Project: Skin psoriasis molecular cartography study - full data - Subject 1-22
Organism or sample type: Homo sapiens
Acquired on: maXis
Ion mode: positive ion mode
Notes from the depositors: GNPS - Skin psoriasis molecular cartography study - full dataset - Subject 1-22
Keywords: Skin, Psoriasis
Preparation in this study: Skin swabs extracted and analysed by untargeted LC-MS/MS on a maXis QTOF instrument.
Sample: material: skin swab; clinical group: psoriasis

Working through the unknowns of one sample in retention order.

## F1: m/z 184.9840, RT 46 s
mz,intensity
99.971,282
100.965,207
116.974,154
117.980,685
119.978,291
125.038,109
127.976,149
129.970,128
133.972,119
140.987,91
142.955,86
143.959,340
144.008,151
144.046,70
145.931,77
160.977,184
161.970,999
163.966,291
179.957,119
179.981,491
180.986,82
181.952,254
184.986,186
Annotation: Reads as inorganic or metal-containing ion.

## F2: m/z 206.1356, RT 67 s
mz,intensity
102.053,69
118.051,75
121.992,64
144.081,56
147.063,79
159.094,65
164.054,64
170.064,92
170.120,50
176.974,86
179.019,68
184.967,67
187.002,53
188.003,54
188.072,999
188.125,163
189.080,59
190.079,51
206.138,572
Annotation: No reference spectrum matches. No confident formula. Mass differences fit H2O to 188.125.

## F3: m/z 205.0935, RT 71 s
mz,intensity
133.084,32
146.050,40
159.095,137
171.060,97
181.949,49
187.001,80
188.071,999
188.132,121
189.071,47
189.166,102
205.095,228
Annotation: Best ion formula, uncertain: C9H14N2NaO2+.
